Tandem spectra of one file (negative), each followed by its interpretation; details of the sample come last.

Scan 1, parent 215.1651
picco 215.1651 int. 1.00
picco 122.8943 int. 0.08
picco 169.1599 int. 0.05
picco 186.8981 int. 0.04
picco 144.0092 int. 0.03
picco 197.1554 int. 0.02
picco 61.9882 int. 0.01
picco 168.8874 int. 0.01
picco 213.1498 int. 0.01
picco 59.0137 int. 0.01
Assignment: Ion formula C12H23O3-; adduct and structure open. CE 27.5.

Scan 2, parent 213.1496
picco 213.1495 int. 1.00 [C12H21O3- (precursor)]
picco 183.1389 int. 0.30 [C11H19O2- loss of CH2O]
picco 195.1389 int. 0.25 [C12H19O2- loss of H2O]
picco 184.1426 int. 0.01
picco 196.1423 int. 0.01
Assignment: C12H21O3-; most likely C12H22O3 as [M-H]-. No structure assigned. Estimated probability 1.00. CE 27.5.

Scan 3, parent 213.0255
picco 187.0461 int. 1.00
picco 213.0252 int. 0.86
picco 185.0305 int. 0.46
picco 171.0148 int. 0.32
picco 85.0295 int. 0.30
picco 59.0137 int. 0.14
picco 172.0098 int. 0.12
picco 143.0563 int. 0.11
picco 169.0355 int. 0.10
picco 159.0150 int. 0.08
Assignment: Losses from the precursor: CO to 185.0305, C2H2O to 171.0148. No confident formula. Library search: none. CE 27.5.

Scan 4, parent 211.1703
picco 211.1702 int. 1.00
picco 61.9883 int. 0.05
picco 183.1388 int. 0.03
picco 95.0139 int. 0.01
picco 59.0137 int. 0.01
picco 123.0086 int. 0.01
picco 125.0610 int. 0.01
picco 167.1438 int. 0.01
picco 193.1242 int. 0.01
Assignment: Ion formula C13H23O2-; adduct and structure open. CE 27.5.

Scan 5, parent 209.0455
picco 121.0295 int. 1.00 [C7H5O2- loss of C3H4O3]
picco 209.0456 int. 0.12 [C10H9O5- (precursor)]
picco 120.0216 int. 0.03
picco 85.0294 int. 0.03
picco 122.0328 int. 0.03
Assignment: [M-H]- of C10H10O5; best candidate, uncertain: 4-[(2-hydroxyethoxy)carbonyl]benzoic acid, O=C(O)c1ccc(C(=O)OCCO)cc1. Estimated probability 0.51. CE 27.5.
Possible structures for C10H10O5 [M-H]- (probability): 4-[(2-hydroxyethoxy)carbonyl]benzoic acid, O=C(O)c1ccc(C(=O)OCCO)cc1 (0.51); none of these (0.49)

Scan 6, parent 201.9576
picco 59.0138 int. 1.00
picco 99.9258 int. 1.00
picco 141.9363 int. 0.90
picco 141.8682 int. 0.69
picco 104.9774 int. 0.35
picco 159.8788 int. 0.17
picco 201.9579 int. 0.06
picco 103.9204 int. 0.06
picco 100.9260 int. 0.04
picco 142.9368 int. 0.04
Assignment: Reads as inorganic or metal-containing ion. Estimated probability 0.80. CE 27.5.

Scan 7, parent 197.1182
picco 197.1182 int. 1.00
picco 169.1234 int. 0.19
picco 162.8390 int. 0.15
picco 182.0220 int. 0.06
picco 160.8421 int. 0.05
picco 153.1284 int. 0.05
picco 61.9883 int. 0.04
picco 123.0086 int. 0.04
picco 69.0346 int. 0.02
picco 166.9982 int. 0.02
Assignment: Ion formula C11H17O3-; adduct and structure open. CE 27.5.

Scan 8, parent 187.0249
picco 125.0245 int. 1.00 [C6H5O3- loss of CH2O3]
picco 99.0452 int. 0.45 [C5H7O2- loss of C2O4]
picco 125.0608 int. 0.31
picco 59.0138 int. 0.18 [C2H3O2- loss of C5H4O4]
picco 143.0715 int. 0.14
picco 115.0401 int. 0.12 [C5H7O3- loss of C2O3]
picco 187.0250 int. 0.12 [C7H7O6- (precursor)]
picco 102.0561 int. 0.11
picco 143.0349 int. 0.10 [C6H7O4- loss of CO2]
picco 128.0353 int. 0.09
Assignment: C7H7O6-; most likely C7H8O6 as [M-H]-. No structure assigned. Estimated probability 0.90. CE 27.5.

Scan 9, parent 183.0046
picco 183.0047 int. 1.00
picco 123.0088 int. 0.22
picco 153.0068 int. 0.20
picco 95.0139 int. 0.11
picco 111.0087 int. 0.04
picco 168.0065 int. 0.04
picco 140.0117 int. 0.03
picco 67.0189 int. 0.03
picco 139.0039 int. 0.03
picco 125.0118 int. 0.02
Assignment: C6H3N2O5-; most likely C6H4N2O5 as [M-H]-. No structure assigned. CE 27.5.

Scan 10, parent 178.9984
picco 151.0036 int. 1.00
picco 63.0240 int. 0.57 [C5H3- loss of C3O5]
picco 178.9986 int. 0.51 [C8H3O5- (precursor)]
picco 107.0139 int. 0.49
picco 83.0138 int. 0.28
picco 65.0032 int. 0.21 [C4HO- loss of C4H2O4]
picco 169.0142 int. 0.17
picco 87.0088 int. 0.15
picco 161.0454 int. 0.08
picco 135.0453 int. 0.06
Assignment: C8H3O5-; most likely C8H4O5 as [M-H]-. No structure assigned. Likely class: Benzofurans. Estimated probability 0.88. CE 27.5.
Possible structures for C8H4O5 [M-H]- (probability): 4,6-dihydroxy-1-benzofuran-2,3-dione, O=C1Oc2cc(O)cc(O)c2C1=O (0.44); 5-hydroxy-1,4-benzodioxine-2,3-dione, O=c1oc2cccc(O)c2oc1=O (0.03); O=c1oc2ccc(O)cc2oc1=O (in silico) (0.03); none of these (0.50)

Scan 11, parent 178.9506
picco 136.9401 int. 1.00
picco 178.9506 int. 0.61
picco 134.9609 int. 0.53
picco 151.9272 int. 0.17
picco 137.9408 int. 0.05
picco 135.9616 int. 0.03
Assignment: Reads as inorganic or metal-containing ion. Estimated probability 0.80. CE 27.5.

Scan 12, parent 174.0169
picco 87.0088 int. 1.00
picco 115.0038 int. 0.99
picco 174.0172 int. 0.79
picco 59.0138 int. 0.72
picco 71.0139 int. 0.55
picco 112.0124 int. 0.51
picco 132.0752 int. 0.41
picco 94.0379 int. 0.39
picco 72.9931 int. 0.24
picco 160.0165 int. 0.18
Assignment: Fragments with one fitting formula: 115.0038 C4H3O4-, 72.9931 C2HO3-, 71.0139 C3H3O2-, 59.0138 C2H3O2-. No confident formula. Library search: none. CE 27.5.

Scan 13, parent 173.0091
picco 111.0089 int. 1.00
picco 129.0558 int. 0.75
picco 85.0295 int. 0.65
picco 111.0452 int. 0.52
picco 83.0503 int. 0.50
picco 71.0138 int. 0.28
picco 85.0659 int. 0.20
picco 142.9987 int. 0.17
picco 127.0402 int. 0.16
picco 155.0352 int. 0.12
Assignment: C6H5O6-; most likely C6H6O6 as [M-H]-. No structure assigned. CE 27.5.

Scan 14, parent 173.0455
picco 131.0826 int. 1.00
picco 129.0558 int. 0.68 [C6H9O3- loss of CO2]
picco 111.0452 int. 0.39 [C6H7O2- loss of CH2O3]
picco 173.0454 int. 0.28 [C7H9O5- (precursor)]
picco 111.0088 int. 0.27 [C5H3O3- loss of C2H6O2]
picco 71.0138 int. 0.26 [C3H3O2- loss of C4H6O3]
picco 142.9986 int. 0.25 [C5H3O5- loss of C2H6]
picco 93.0346 int. 0.21 [C6H5O- loss of CH4O4]
picco 83.0502 int. 0.20 [C5H7O- loss of C2H2O4]
picco 85.0295 int. 0.19 [C4H5O2- loss of C3H4O3]
Assignment: Ion formula C7H9O5-; adduct and structure open. Estimated probability 1.00. CE 27.5.

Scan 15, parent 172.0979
picco 130.0874 int. 1.00 [C6H12NO2- loss of C2H2O]
picco 172.0978 int. 0.12 [C8H14NO3- (precursor)]
picco 93.0346 int. 0.03
picco 111.0088 int. 0.03
picco 131.0909 int. 0.02
picco 128.1081 int. 0.02
Assignment: Tentatively N-acetyl-l-leucine, CC(=O)NC(CC(C)C)C(=O)O or a related isomer (C8H15NO3, [M-H]-). Likely class: Carboxylic acids and derivatives. Estimated probability 0.52. CE 27.5.
Possible structures for C8H15NO3 [M-H]- (probability): N-acetyl-l-leucine, CC(=O)NC(CC(C)C)C(=O)O (0.52); N-Acetyl-allo-isoleucine, CCC(C)C(NC(C)=O)C(=O)O (0.19); none of these (0.29)

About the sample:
Organism listed for the study: Saraca dives
MS platform: Q Exactive
Project: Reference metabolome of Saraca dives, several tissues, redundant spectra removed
